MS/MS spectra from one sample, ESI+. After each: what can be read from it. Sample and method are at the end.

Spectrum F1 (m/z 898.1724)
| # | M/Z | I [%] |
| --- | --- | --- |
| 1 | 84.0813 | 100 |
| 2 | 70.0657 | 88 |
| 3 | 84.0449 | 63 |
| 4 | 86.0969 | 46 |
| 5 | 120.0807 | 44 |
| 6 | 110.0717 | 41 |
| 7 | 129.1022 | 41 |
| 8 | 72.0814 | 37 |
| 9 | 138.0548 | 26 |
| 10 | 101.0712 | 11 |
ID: Fragments with one fitting formula: 120.0807 C8H10N+, 110.0717 C5H8N3+, 101.0712 C4H9N2O+, 86.0969 C5H12N+, 84.0813 C5H10N+, 84.0449 C4H6NO+, 72.0814 C4H10N+, 70.0657 C4H8N+. Commonly read as 120.0807 (phenylalanine immonium), 110.0717 (histidine immonium), 86.0969 (leucine or isoleucine immonium), though other structures fit. Observed at 5.3 min.

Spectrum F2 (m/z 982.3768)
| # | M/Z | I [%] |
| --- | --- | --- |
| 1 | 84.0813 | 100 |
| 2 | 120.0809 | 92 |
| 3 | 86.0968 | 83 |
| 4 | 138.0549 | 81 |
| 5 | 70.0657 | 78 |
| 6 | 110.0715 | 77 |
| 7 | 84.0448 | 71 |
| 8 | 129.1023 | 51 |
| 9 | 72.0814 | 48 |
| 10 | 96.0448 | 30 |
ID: Fragments with one fitting formula: 120.0809 C8H10N+, 110.0715 C5H8N3+, 96.0448 C5H6NO+, 86.0968 C5H12N+, 84.0813 C5H10N+, 84.0448 C4H6NO+, 72.0814 C4H10N+, 70.0657 C4H8N+. Commonly read as 120.0809 (phenylalanine immonium), 110.0715 (histidine immonium), 86.0968 (leucine or isoleucine immonium), though other structures fit. Observed at 5.1 min.

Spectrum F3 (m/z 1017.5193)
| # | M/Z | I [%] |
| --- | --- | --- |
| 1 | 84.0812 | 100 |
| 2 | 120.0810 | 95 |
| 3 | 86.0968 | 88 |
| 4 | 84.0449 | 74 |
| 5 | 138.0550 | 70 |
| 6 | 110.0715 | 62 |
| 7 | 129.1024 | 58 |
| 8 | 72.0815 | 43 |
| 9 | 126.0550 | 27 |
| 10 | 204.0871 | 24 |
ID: Ion formula probably C54H69N10O10+. (p = 0.52). Observed at 5.3 min.
Peak formulas, by exact mass: 72.0815: C4H10N+; 84.0449: C4H6NO+; 84.0812: C5H10N+; 86.0968: C5H12N+; 110.0715: C5H8N3+; 120.0810: C8H10N+; 126.0550: C6H8NO2+; 129.1024: C6H13N2O+; 138.0550: C7H8NO2+; 204.0871: C8H14NO5+

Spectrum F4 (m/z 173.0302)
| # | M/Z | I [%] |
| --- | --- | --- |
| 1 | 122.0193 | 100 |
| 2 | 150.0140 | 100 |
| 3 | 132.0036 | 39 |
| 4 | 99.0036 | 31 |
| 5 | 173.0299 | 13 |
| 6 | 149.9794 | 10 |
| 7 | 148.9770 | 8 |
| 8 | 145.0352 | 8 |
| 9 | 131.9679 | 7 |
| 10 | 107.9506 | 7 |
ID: Ranked ion formulas (unconfirmed): C4H5N4O4+ (27% of fragment height). Observed at 4.2 min.

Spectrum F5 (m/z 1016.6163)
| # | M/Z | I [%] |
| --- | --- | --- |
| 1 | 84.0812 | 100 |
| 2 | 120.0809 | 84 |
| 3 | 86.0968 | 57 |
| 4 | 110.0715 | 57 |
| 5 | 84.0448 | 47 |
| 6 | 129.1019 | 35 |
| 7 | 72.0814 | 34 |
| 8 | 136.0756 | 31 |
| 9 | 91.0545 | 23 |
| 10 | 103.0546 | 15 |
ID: Fragments with one fitting formula: 120.0809 C8H10N+, 110.0715 C5H8N3+, 103.0546 C8H7+, 91.0545 C7H7+, 86.0968 C5H12N+, 84.0812 C5H10N+, 84.0448 C4H6NO+, 72.0814 C4H10N+. Commonly read as 120.0809 (phenylalanine immonium), 110.0715 (histidine immonium), 91.0545 (benzyl or tropylium), though other structures fit. Observed at 4.9 min.

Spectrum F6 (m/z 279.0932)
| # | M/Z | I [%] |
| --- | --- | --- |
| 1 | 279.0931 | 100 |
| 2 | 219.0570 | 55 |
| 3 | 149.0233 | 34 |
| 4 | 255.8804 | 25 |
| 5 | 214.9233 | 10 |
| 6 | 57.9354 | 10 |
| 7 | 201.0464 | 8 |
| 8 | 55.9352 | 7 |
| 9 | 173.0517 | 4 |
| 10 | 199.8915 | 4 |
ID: Ion formula probably C18H16OP+. The call may need more than this one scan. Some main peaks are unassigned, so the spectrum may be mixed. Observed at 5.4 min.

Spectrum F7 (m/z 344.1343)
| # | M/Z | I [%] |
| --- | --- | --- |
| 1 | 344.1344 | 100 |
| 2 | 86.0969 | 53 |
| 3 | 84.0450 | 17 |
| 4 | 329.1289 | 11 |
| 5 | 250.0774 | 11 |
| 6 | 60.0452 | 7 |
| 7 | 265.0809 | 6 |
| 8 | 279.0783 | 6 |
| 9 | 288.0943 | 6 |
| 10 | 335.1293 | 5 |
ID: Fragments with one fitting formula: 86.0969 C5H12N+, 84.0450 C4H6NO+, 60.0452 C2H6NO+. Commonly read as 86.0969 (leucine or isoleucine immonium), 84.0450 (glutamate or glutamine fragment), though other structures fit. Ranked ion formulas (unconfirmed): C15H22NO8+ (44% of fragment height). Observed at 1.0 min.

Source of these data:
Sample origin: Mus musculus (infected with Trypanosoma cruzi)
MS platform: Q Exactive
Sample: latitude and longitude as deposited: 35.19 N, 97.44 W; treatment: carnitine; material: blood plasma; extract: methanol (100%); health: acute Chagas disease; method: polar C18, positive mode, Q Exactive
Data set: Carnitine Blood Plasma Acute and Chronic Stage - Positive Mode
